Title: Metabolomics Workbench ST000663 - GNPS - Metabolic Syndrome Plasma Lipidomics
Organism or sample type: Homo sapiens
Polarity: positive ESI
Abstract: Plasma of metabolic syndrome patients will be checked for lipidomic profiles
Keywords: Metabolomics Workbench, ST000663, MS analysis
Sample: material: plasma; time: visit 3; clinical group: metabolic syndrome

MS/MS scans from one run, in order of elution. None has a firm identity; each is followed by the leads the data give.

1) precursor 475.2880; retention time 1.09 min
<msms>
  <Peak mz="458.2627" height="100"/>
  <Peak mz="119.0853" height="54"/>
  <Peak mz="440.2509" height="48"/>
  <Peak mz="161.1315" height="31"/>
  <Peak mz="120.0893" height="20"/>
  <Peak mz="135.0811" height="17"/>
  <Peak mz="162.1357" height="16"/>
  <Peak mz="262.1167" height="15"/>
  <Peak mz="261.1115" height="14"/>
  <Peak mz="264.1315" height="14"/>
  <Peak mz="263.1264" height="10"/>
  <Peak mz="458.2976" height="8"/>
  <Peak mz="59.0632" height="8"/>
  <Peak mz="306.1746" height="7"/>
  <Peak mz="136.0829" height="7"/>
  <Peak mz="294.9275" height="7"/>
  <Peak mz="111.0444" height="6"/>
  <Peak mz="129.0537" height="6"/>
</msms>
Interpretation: Losses from the precursor: NH3 to 458.2627, H2O + NH3 to 440.2509. Low-mass fragments fit 135.0811 C9H11O+, 119.0853 C9H11+, 111.0444 C6H7O2+. Ranked ion formulas (unconfirmed): C23H40N4NaO5+ (81% of fragment height). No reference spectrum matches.

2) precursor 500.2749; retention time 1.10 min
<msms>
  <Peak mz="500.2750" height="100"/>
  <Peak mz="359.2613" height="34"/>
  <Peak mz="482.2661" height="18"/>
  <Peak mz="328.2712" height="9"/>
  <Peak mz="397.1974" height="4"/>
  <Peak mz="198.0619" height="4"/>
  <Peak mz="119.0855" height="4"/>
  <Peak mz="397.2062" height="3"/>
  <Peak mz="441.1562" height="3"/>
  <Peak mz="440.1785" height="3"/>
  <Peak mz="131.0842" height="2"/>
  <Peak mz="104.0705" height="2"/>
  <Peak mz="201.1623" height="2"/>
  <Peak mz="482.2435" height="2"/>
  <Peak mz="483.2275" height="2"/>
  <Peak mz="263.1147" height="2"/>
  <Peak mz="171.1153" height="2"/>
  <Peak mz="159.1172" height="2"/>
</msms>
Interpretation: Best ion formula, uncertain: C28H34N7O2+.
Peak formulas, by exact mass: 104.0705: C4H10NO2+ | 119.0855: C9H11+ | 159.1172: C12H15+ | 482.2661: C28H32N7O+ loss of H2O | 500.2750: C28H34N7O2+ precursor

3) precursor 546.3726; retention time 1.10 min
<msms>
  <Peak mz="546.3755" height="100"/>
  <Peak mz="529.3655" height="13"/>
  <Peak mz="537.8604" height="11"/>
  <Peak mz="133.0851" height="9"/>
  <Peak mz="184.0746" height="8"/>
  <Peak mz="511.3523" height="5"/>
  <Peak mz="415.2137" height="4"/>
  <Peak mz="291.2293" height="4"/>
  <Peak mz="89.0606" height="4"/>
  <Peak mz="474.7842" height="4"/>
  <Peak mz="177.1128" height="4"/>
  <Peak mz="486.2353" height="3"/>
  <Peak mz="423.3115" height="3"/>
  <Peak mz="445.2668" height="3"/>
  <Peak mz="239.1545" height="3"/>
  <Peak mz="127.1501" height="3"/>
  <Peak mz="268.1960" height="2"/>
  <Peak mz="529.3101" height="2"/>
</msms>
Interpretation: Low-mass fragments fit 89.0606 C4H9O2+. Formula: undetermined. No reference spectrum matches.

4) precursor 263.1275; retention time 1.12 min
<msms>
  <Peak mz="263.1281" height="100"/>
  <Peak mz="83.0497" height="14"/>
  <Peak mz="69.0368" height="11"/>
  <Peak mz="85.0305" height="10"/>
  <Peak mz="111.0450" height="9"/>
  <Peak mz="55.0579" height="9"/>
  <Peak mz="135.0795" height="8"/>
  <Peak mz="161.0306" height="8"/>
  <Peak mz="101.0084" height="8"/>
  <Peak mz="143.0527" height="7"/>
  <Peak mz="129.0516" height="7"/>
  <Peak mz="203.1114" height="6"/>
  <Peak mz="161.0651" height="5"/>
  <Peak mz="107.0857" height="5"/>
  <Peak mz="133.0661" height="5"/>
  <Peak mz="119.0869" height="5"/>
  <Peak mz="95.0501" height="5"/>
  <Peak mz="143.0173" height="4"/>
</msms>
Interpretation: Best ion formula, uncertain: C15H19O4+.

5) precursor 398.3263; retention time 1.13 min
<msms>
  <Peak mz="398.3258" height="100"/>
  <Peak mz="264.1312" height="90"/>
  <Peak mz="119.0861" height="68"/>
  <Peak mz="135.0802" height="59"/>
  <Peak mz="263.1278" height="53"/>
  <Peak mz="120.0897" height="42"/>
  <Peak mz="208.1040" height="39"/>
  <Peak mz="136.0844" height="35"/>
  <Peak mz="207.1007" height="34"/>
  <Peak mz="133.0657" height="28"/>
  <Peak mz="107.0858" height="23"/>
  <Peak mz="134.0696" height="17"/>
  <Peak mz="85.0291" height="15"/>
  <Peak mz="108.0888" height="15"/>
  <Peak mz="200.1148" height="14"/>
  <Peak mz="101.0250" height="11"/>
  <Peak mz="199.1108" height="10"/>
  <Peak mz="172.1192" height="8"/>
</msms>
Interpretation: Best ion formula, uncertain: C23H44NO4+.

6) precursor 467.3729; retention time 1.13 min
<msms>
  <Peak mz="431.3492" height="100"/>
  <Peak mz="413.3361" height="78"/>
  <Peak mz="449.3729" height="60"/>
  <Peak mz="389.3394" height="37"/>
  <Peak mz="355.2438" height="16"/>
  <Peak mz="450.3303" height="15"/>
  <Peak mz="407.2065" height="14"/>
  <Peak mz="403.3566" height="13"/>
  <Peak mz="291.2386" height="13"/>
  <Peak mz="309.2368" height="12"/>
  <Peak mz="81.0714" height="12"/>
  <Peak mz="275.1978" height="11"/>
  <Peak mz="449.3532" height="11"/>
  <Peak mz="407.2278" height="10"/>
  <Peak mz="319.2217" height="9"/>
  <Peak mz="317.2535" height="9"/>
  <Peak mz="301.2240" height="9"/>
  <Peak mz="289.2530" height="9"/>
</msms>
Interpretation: Best ion formula, uncertain: C28H51O5+. A better scan would help confirm this.

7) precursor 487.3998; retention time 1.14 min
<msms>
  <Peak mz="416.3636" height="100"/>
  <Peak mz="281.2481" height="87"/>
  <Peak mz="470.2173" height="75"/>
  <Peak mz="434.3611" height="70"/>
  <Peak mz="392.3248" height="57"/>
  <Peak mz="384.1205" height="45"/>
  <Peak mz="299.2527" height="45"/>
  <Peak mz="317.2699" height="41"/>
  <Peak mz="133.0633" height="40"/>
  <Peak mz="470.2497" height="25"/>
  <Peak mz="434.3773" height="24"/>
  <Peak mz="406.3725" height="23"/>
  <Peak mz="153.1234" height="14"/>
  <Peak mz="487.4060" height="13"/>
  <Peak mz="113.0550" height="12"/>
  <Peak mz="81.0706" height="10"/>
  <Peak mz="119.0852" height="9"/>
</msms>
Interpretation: Low-mass fragments fit 119.0852 C9H11+, 81.0706 C6H9+. Formula: undetermined. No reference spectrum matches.

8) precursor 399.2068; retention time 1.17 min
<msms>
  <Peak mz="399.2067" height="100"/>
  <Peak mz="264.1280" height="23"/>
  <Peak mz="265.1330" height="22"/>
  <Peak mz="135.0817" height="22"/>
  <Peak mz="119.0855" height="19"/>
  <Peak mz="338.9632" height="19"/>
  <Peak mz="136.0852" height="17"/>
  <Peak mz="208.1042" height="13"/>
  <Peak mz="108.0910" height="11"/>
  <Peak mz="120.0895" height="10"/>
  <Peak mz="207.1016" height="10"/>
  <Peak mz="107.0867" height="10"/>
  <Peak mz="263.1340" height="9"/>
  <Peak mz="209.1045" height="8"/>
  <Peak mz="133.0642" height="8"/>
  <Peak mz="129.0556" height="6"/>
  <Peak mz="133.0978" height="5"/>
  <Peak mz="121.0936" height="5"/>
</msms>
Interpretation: Low-mass fragments fit 129.0556 C6H9O3+, 119.0855 C9H11+. Formula: undetermined. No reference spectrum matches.
